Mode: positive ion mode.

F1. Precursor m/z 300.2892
81.067(61) 167.026(58) 173.130(94)
227.181(68) 231.104(70) 252.265(99)
264.269(118)(C18H34N+ loss of 2 H2O) 282.278(1000)(C18H36NO+ loss of H2O) 283.281(136)
300.289(70)(C18H38NO2+ precursor)
Annotation: Ion C18H38NO2+, likely [M+H]+ of C18H37NO2; structure open. Eluted at 398 s.

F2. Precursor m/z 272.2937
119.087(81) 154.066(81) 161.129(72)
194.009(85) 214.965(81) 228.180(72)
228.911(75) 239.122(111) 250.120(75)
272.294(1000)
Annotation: Ion formula probably C17H38NO+. This scan alone may not settle the call. Eluted at 398 s.

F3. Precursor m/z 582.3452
146.060(461)(C9H8NO+) 174.054(195)(C10H8NO2+) 192.066(1000)(C10H10NO3+)
193.069(76) 337.253(44)(C24H33O+) 355.263(232)(C24H35O2+)
356.265(93) 373.273(67)(C24H37O3+) 564.333(58)(C34H46NO6+ loss of H2O)
582.340(70)(C34H48NO7+ precursor)
Annotation: Ion C34H48NO7+, likely [M+H]+ of C34H47NO7; structure open. Likely class: Steroids and steroid derivatives. This scan alone may not settle the call. Eluted at 398 s.
Ranked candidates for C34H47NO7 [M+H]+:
  CC(CCC(=O)O)C1CCC2C3C(O)CC4CC(OC(=O)CC5C(=O)Nc6ccccc65)CCC4(C)C3CC(O)C12C (in silico) (0.13)
  not listed (0.87)

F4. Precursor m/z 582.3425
146.060(610)(C9H8NO+) 147.061(66) 174.057(294)
192.065(1000)(C10H10NO3+) 193.066(133) 227.175(66)
247.170(63)(C16H23O2+) 355.262(584)(C24H35O2+) 356.262(87)
582.336(128)(C34H48NO7+ precursor)
Annotation: Ion C34H48NO7+, likely [M+H]+ of C34H47NO7; structure open. This scan alone may not settle the call. Eluted at 399 s.
Ranked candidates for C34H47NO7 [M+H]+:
  CC(CCC(=O)O)C1CCC2C3C(O)CC4CC(OC(=O)CC5C(=O)Nc6ccccc65)CCC4(C)C3CC(O)C12C (in silico) (0.18)
  not listed (0.82)

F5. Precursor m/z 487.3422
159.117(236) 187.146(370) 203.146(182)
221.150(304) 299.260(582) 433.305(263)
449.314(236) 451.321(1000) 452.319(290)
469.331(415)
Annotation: The ion is C30H47O5+. Eluted at 399 s.

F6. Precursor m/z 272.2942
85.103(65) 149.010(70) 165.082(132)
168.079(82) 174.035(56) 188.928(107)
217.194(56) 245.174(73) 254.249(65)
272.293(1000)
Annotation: Ion formula probably C17H38NO+. This scan alone may not settle the call. Eluted at 399 s.

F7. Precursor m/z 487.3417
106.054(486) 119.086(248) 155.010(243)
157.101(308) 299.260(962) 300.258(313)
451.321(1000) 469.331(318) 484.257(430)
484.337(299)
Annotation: The ion is C30H47O5+. Eluted at 400 s.

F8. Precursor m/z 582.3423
146.060(586)(C9H8NO+) 174.054(277)(C10H8NO2+) 185.136(44)
192.065(1000)(C10H10NO3+) 193.069(103) 237.164(41)(C18H21+)
355.261(494)(C24H35O2+) 515.303(59) 561.311(101)
564.336(58)
Annotation: Ion C34H48NO7+, likely [M+H]+ of C34H47NO7; structure open. Eluted at 402 s.
Ranked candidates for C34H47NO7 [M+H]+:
  CC(CCC(=O)O)C1CCC2C3C(O)CC4CC(OC(=O)CC5C(=O)Nc6ccccc65)CCC4(C)C3CC(O)C12C (in silico) (0.22)
  not listed (0.78)

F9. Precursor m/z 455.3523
95.086(240)(C7H11+) 119.086(278)(C9H11+) 135.117(409)(C10H15+)
149.131(246)(C11H17+) 233.152(276)(C15H21O2+) 261.187(443)
419.330(253)(C30H43O+ loss of 2 H2O) 437.340(908)(C30H45O2+ loss of H2O) 438.349(384)
455.353(1000)(C30H47O3+ precursor)
Annotation: Ion C30H47O3+, likely [M+H]+ of C30H46O3; structure open. Likely class: Prenol lipids. Eluted at 406 s.

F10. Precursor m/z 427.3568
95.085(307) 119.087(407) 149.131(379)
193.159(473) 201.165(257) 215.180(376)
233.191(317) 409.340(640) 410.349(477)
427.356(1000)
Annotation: The ion is C29H47O2+. Eluted at 408 s.

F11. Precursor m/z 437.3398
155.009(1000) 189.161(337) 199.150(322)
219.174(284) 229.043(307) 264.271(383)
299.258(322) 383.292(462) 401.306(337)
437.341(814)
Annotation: Ion formula probably C30H45O2+. Eluted at 408 s.

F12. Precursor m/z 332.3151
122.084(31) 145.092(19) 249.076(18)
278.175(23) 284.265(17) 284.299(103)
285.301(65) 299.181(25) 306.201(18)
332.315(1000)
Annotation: Ion formula probably C19H42NO3+. This scan alone may not settle the call. Eluted at 410 s.

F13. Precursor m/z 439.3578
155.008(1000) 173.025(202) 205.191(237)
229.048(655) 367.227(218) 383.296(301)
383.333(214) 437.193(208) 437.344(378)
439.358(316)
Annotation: Ion formula probably C30H47O2+. Much of the strong signal is not assigned to this ion. Eluted at 410 s.

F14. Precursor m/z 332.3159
85.101(18)(C6H13+) 122.076(26) 123.122(16)
258.155(26) 270.273(18) 284.295(165)(C18H38NO+ loss of CH4O2)
285.299(27) 314.309(19) 330.299(62)
332.315(1000)(C19H42NO3+ precursor)
Annotation: Ion formula probably C19H42NO3+. Eluted at 411 s.

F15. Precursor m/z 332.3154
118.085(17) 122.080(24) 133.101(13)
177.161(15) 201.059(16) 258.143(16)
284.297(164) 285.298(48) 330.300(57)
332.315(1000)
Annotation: Ion formula probably C19H42NO3+. Eluted at 413 s.

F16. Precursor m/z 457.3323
121.102(236)(C9H13+) 149.097(275)(C10H13O+) 173.133(277)(C13H17+)
177.164(501)(C13H21+) 189.164(425)(C14H21+) 393.314(297)(C28H41O+ loss of CH2O2 + H2O)
411.329(583) 439.322(442)(C29H43O3+ loss of H2O) 455.321(218)
457.333(1000)(C29H45O4+ precursor)
Annotation: Ion C29H45O4+, likely [M+H]+ of C29H44O4; structure open. Eluted at 413 s.
Ranked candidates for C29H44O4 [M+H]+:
  30-Norhederagenin, C=C1CCC2(C(=O)O)CCC3(C)C(=CCC4C5(C)CCC(O)C(C)(CO)C5CCC43C)C2C1 (0.19)
  C=C1CCC2(C(=O)O)CCC3(C)C(=CCC4C5(C)CC(O)C(O)C(C)(C)C5CCC43C)C2C1 (0.04)
  CC1(C(=O)O)CCC2(C)CCC3C(=CC(=O)C4C3(C)CCC3C(C)(C)C(O)CCC34C)C2C1 (0.03)
  not listed (0.74)

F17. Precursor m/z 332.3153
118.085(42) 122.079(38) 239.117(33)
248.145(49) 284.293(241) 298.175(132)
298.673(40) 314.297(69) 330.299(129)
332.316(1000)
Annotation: Ion formula probably C19H42NO3+. Eluted at 414 s.

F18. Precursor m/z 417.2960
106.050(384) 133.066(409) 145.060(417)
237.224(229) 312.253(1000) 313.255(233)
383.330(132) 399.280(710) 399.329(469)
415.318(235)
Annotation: Ion formula probably C21H41N2O6+. Eluted at 415 s.

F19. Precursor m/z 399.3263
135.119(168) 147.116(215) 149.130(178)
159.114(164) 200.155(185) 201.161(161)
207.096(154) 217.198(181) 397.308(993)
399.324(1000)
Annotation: Ion formula probably C27H43O2+. Eluted at 415 s.

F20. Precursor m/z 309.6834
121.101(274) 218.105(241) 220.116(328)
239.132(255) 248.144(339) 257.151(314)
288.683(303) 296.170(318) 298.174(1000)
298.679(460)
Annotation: No annotation. Eluted at 416 s.

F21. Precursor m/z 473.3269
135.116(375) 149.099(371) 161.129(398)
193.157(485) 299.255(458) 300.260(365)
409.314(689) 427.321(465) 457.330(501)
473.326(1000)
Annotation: Ion formula probably C29H45O5+. Eluted at 416 s.

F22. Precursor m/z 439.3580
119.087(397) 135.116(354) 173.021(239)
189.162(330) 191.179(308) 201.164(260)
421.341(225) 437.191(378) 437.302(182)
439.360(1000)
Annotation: The ion is C30H47O2+. Eluted at 416 s.

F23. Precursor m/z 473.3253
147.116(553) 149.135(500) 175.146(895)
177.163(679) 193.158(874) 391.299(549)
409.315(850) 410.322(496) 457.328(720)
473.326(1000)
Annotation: Ion formula probably C29H45O5+. Eluted at 417 s.

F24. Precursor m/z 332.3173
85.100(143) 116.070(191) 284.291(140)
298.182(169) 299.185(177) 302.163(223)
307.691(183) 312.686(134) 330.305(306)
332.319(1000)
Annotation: Low-mass fragments fit 116.070 C5H10NO2+, 85.100 C6H13+. Eluted at 417 s.

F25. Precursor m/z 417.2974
106.052(371) 133.064(723)(C9H9O+) 163.071(205)(C5H11N2O4+)
187.146(151) 281.142(219) 312.255(1000)(C18H34NO3+ loss of C3H7NO3)
389.181(183) 397.312(302) 399.286(594)(C21H39N2O5+ loss of H2O)
415.329(151)
Annotation: Ion C21H41N2O6+, likely [M+H]+ of C21H40N2O6; structure open. This scan alone may not settle the call. Eluted at 417 s.
Ranked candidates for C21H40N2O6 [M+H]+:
  CCCCCCCCCCCCCC(O)CC(=O)NCC(=O)NC(CO)C(=O)O (in silico) (0.11)
  CC(C)CCCCCCCCCCC(O)CC(=O)NCC(=O)NC(CO)C(=O)O (in silico) (0.04)
  not listed (0.85)

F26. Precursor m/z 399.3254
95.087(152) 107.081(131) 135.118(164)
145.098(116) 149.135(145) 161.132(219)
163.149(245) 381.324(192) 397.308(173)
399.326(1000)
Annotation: Ion formula probably C27H43O2+. Eluted at 418 s.

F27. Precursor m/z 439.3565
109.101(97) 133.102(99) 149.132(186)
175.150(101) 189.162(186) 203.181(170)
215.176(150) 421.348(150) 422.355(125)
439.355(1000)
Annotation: The ion is C30H47O2+. Eluted at 419 s.

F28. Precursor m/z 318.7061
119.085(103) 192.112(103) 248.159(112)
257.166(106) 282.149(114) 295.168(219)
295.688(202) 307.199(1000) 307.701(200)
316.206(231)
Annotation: Unassigned. Eluted at 419 s.

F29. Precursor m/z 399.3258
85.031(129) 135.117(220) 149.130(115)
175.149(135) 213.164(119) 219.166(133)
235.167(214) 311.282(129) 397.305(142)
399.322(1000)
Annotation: The ion is C27H43O2+. Eluted at 419 s.

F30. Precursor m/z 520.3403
104.109(240) 184.074(877) 337.270(136)
457.371(87) 458.373(76) 477.103(76)
502.325(158)(C26H49NO6P+ loss of H2O) 517.350(69) 517.369(70)
520.337(1000)(C26H51NO7P+ precursor)
Annotation: A weak lead: LPC 18:2, C26H50NO7P, [M+H]+. Eluted at 419 s.

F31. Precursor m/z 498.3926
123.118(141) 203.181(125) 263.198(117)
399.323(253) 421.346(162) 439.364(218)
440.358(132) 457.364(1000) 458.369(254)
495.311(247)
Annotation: Low-mass fragments fit 123.118 C9H15+. Eluted at 420 s.

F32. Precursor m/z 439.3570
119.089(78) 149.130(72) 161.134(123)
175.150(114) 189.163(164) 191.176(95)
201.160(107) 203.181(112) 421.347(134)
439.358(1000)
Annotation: The ion is C30H47O2+. Eluted at 420 s.

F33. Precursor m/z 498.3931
147.116(179)(C11H15+) 161.135(145) 399.322(154)(C27H43O2+ loss of C5H9NO)
421.345(167)(C30H45O+ loss of C2H7NO2) 439.359(347)(C30H47O2+ loss of C2H5NO) 440.362(207)
457.364(1000)(C30H49O3+ loss of C2H3N) 458.367(358) 495.314(163)
496.342(229)
Annotation: Ion formula probably C32H52NO3+. Likely class: Prenol lipids. Eluted at 421 s.
Ranked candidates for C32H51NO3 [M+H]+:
  C=C(C)C1CCC2(C=NO)CCC3(C)C(CCC4C5(C)CCC(OC(C)=O)C(C)(C)C5CCC43C)C12 (0.18)
  C=C(C)C1CCC2(C(N)=O)CCC3(C)C(CCC4C5(C)CCC(OC(C)=O)C(C)(C)C5CCC43C)C12 (0.11)
  CC(=O)OC1CCC2(C)C(CCC3(C)C2CC=C2C4CC(C)(C)CCC4(C(N)=O)CCC23C)C1(C)C (0.05)
  CC(=O)OC1CCC2(C)C(CCC3(C)C2CC=C2C4C(C)C(C)CCC4(C(N)=O)CCC23C)C1(C)C (0.03)
  not listed (0.63)

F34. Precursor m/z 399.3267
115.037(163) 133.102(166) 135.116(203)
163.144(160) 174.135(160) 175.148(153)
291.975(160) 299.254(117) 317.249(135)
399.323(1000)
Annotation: Ion formula probably C27H43O2+. Eluted at 421 s.

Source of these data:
Species: Mus musculus
MS platform: maXis
Study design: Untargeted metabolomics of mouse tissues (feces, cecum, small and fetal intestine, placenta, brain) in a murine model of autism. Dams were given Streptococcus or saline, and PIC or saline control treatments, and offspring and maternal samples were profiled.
Material: cecum
Dataset: CalTech murine model autism study
